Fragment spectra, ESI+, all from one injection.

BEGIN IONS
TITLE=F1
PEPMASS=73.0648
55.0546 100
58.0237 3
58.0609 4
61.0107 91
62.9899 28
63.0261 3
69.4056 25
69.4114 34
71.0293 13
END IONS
Ion C4H9O+, likely [M+H]+ of C4H8O; structure open.

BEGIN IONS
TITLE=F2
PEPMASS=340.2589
69.0700 18 C5H9+
79.0543 4 C6H7+
96.0807 61 C6H10N+
97.0647 3
109.0636 6
113.1073 30 C6H13N2+
114.0913 73 C6H12NO+
193.0718 6
194.0797 29
209.1646 66 C12H21N2O+
226.1918 7 C12H24N3O+
227.1750 26 C12H23N2O2+
228.1588 4 C12H22NO3+
322.2481 81 C18H32N3O2+ (loss of H2O)
340.2588 100 C18H34N3O3+ (precursor)
END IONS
[M+H]+ of C18H33N3O3, probably O=C1CCCCCNC(=O)CCCCCNC(=O)CCCCCN1. Class: Lactams.
Candidates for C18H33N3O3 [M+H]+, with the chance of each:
- O=C1CCCCCNC(=O)CCCCCNC(=O)CCCCCN1 (0.75)
- none of these (0.25)

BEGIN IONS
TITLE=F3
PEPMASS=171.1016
57.0338 91 C3H5O+
69.0700 67 C5H9+
71.0492 35 C4H7O+
72.0444 87
79.0542 51 C6H7+ (loss of C3H8O3)
81.0699 23 C6H9+ (loss of C3H6O3)
83.0854 38 C6H11+ (loss of C3H4O3)
89.0709 100
93.0695 34 C7H9+ (loss of C2H6O3)
95.0855 43 C7H11+ (loss of C2H4O3)
97.0648 54 C6H9O+ (loss of C3H6O2)
104.0304 32
107.0855 74 C8H11+ (loss of CH2O2 + H2O)
113.0357 55
125.0961 38 C8H13O+ (loss of CH2O2)
125.1118 45
148.9768 26
171.0992 26
END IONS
Ion C9H15O3+, likely [M+H]+ of C9H14O3; structure open.

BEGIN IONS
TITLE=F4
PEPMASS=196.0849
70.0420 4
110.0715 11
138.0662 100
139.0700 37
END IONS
By mass alone: 138.0662 C6H8N3O+, 110.0715 C5H8N3+. Formula: undetermined. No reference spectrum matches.

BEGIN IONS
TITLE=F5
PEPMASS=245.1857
69.9294 2
86.0963 100 C5H12N+
132.1014 4
245.1855 6 C12H25N2O3+ (precursor)
END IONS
Tentatively Leucylleucine, CC(C)CC(N)C(=O)NC(CC(C)C)C(=O)O or a related isomer (C12H24N2O3, [M+H]+). Class: Carboxylic acids and derivatives.
Candidates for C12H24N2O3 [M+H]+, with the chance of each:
- Leucylleucine, CC(C)CC(N)C(=O)NC(CC(C)C)C(=O)O (0.53)
- H-Leu-Ile-OH, CCC(C)C(NC(=O)C(N)CC(C)C)C(=O)O (0.07)
- H-Ile-Leu-OH, CCC(C)C(N)C(=O)NC(CC(C)C)C(=O)O (0.04)
- none of these (0.36)

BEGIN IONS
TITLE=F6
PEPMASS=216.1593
55.0544 8 C4H7+
70.9230 26
73.9379 9
79.0699 8
83.0490 29 C5H7O+
89.0596 11
99.0439 86 C5H7O2+
101.0596 9 C5H9O2+
111.0441 83 C6H7O2+
118.0648 43 C8H8N+ (loss of C3H14O3)
129.0546 10 C6H9O3+ (loss of C5H13N)
129.0697 9
130.9949 8
155.0702 100
173.0808 73
181.0853 24
192.9617 14
199.0961 14
END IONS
Tentative composition C11H22NO3+.

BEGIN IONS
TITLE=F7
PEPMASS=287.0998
56.0720 1
83.0339 1
123.0530 2 C4H8N2NaO+
169.0584 2 C5H10N2NaO3+
174.9623 2
177.0682 2
270.0745 12 C13H13NNaO4+ (loss of NH3)
287.1000 100 C13H16N2NaO4+ (precursor)
END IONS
[M+Na]+ of C13H16N2O4, probably Phenylacetylglutamine, NC(=O)CCC(NC(=O)Cc1ccccc1)C(=O)O. Class: Carboxylic acids and derivatives.
Candidates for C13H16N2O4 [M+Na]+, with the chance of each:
- Phenylacetylglutamine, NC(=O)CCC(NC(=O)Cc1ccccc1)C(=O)O (0.77)
- none of these (0.23)

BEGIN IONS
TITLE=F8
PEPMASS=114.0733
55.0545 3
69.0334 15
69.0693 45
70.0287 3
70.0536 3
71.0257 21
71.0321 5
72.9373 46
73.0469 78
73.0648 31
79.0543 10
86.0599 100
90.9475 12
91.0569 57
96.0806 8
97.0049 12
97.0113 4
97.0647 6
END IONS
Formula: undetermined. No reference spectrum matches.

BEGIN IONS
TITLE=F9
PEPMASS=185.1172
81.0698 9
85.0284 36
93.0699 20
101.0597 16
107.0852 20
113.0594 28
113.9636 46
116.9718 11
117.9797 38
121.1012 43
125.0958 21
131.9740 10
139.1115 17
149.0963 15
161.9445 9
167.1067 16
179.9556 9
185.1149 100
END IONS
Losses from the precursor: H2O to 167.1067, CH2O2 to 139.1115, C2H4O2 to 125.0958, CH2O2 + H2O to 121.1012. By mass alone: 139.1115 C9H15O+, 121.1012 C9H13+, 107.0852 C8H11+, 101.0597 C5H9O2+, 93.0699 C7H9+, 85.0284 C4H5O2+, 81.0698 C6H9+. Formula: undetermined. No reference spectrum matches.

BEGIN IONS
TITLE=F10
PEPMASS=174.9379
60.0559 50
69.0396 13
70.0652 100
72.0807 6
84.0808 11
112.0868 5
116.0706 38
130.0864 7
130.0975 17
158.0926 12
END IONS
Formula: undetermined. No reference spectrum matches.

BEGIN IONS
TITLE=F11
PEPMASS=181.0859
79.0544 16 C6H7+
93.0700 13 C7H9+ (loss of C3H4O3)
95.0495 5 C6H7O+ (loss of C4H6O2)
97.0651 10 C6H9O+ (loss of C4H4O2)
99.0442 25 C5H7O2+ (loss of C5H6O)
105.0338 58 C7H5O+ (loss of C3H8O2)
106.0371 100
107.0857 29 C8H11+ (loss of C2H2O3)
115.9704 6
116.9664 25
121.0650 20 C8H9O+ (loss of C2H4O2)
121.1013 10
125.0601 15 C7H9O2+ (loss of C3H4O)
135.0806 21 C9H11O+ (loss of CH2O2)
138.9863 10
139.9825 28
163.0306 11
181.0864 12 C10H13O3+ (precursor)
END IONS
Ion formula C10H13O3+; adduct and structure open.
Candidates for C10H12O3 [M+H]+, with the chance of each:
- 2,4-dimethoxybicyclo[4.1.0]hepta-2,4-diene-7-carbaldehyde, COC1=CC2C(C=O)C2C(OC)=C1 (0.04)
- 3,4,5-trimethyl-4,5-dihydrofuro[2,3-c]pyran-2-one, CC1=C2C(=COC(C)C2C)OC1=O (0.03)
- 8-methyl-4-oxatricyclo[5.2.1.02,6]decane-3,5-dione, CC1CC2CC1C1C(=O)OC(=O)C21 (0.03)
- none of these (0.90)

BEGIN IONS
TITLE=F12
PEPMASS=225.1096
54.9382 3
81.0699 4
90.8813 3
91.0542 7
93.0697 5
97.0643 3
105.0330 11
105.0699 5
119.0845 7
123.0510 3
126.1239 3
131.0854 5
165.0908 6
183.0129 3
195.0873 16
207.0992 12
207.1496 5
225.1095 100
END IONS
Losses from the precursor: H2O to 207.0992. By mass alone: 81.0699 C6H9+. Formula: undetermined. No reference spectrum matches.

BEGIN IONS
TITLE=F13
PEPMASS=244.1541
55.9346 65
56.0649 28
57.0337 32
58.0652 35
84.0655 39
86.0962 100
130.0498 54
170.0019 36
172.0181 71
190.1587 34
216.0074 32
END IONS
Tentative composition C12H22NO4+. Some main peaks are unassigned, so the spectrum may be mixed.

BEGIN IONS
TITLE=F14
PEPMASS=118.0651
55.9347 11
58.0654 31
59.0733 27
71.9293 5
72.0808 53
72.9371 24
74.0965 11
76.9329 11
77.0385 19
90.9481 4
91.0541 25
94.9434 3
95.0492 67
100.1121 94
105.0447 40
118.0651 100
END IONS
Ion formula C8H8N+; adduct and structure open. Some main peaks are unassigned, so the spectrum may be mixed.

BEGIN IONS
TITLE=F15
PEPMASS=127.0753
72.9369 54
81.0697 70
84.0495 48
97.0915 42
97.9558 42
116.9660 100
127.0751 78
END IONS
Ion C7H11O2+, likely [M+H]+ of C7H10O2; structure open. Some main peaks are unassigned, so the spectrum may be mixed.

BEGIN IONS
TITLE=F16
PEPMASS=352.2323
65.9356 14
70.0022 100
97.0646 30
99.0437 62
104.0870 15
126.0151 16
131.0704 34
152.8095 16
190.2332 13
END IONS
By mass alone: 131.0704 C6H11O3+, 97.0646 C6H9O+. Formula: undetermined. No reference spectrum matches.

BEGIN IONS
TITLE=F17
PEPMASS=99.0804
54.9110 4
55.0545 6 C4H7+ (loss of C2H4O)
57.0338 100 C3H5O+ (loss of C3H6)
57.9349 43
71.0490 4 C4H7O+ (loss of C2H4)
80.9449 10
83.0854 22
88.0041 31
97.0094 9
99.0803 66 C6H11O+ (precursor)
END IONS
[M+H]+ of C6H10O; best candidate, uncertain: hexenal, CCCC=CC=O.
Candidates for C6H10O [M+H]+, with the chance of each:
- hexenal, CCCC=CC=O (0.56)
- 2-ethenyl-4-methyloxetane, C=CC1CC(C)O1 (0.10)
- 2-ethyl-3-methylcyclopropan-1-one, CCC1C(=O)C1C (0.05)
- none of these (0.29)

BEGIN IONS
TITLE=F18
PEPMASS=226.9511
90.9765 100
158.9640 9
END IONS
Likely inorganic or metal-containing ion.

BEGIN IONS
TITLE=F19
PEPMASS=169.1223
71.0491 22 C4H7O+ (loss of C6H10O)
81.0698 34 C6H9+ (loss of C4H8O2)
85.0646 19 C5H9O+ (loss of C5H8O)
93.0700 22 C7H9+ (loss of C3H8O2)
95.0854 32 C7H11+ (loss of C3H6O2)
99.0438 18 C5H7O2+ (loss of C5H10)
105.0699 16 C8H9+ (loss of C2H8O2)
107.0853 17 C8H11+ (loss of C2H6O2)
109.0647 36 C7H9O+ (loss of C3H8O)
109.1009 23 C8H13+ (loss of C2H4O2)
111.0803 100 C7H11O+ (loss of C3H6O)
116.9659 46
123.0801 45 C8H11O+ (loss of C2H6O)
127.0751 81 C7H11O2+ (loss of C3H6)
141.0464 17
141.0906 26 C8H13O2+ (loss of C2H4)
151.0751 29
151.1120 22 C10H15O+ (loss of H2O)
END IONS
Ion C10H17O2+, likely [M+H]+ of C10H16O2; structure open.
Candidates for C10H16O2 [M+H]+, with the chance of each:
- Jasmine lactone, CCC=CCC1CCCC(=O)O1 (0.04)
- 4,5-dimethyloct-4-ene-2,7-dione, CC(=O)CC(C)=C(C)CC(C)=O (0.04)
- dec-7-ene-2,4-dione, CCC=CCCC(=O)CC(C)=O (0.03)
- none of these (0.89)

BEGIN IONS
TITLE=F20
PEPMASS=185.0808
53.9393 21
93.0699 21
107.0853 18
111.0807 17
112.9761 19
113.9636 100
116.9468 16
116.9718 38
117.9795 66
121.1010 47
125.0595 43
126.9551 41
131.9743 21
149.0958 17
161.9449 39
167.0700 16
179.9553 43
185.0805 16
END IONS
Tentative composition C9H13O4+. Some main peaks are unassigned, so the spectrum may be mixed.

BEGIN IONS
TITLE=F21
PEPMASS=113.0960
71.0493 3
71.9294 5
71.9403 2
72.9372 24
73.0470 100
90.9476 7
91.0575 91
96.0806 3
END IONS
Tentative composition C7H13O+. The call may need more than this one scan. Some main peaks are unassigned, so the spectrum may be mixed.

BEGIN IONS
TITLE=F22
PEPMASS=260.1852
61.9559 4
85.0283 14 C4H5O2+
89.8943 4
106.0860 12 C4H12NO2+
133.0522 4
145.0093 4
148.1914 4
194.1165 9
194.9446 5
195.1027 37
195.1380 9 C12H19O2+ (loss of CH7NO2)
198.1491 100 C11H20NO2+ (loss of C2H6O2)
260.1872 6 C13H26NO4+ (precursor)
END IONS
Tentative composition C13H26NO4+.

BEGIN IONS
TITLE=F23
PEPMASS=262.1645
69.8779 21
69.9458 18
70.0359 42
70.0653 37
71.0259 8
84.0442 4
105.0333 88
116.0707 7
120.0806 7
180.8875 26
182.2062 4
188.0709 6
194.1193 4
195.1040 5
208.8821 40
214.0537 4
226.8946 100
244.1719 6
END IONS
Tentative composition C12H24NO5+. The call may need more than this one scan. Some main peaks are unassigned, so the spectrum may be mixed.

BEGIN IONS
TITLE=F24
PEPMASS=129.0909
55.0546 100 C4H7+ (loss of C3H6O2)
55.9347 78
59.0495 17 C3H7O+ (loss of C4H6O)
83.0491 78 C5H7O+ (loss of C2H6O)
93.8909 18
101.0598 64 C5H9O2+ (loss of C2H4)
114.9715 88
END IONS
Ion C7H13O2+, likely [M+H]+ of C7H12O2; structure open.
Candidates, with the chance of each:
- Ethyl 4-pentenoate, C=CCCC(=O)OCC as [M+H]+ (0.16)
- Ethyl 2-methylbut-2-enoate, CC=C(C)C(=O)OCC as [M+H]+ (0.13)
- ethyl-(2R)-methyl-(3S)-hydroxybutanoate, CCOC(=O)C(C)C(C)O as [M+H-H2O]+ (0.07)
- Ethyl 3,3-dimethylacrylate, CCOC(=O)C=C(C)C as [M+H]+ (0.03)
- none of these (0.61)

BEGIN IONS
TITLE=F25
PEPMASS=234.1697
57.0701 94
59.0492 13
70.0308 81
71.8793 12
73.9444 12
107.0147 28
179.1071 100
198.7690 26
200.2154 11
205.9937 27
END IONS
Tentative composition C11H24NO4+. Some main peaks are unassigned, so the spectrum may be mixed.
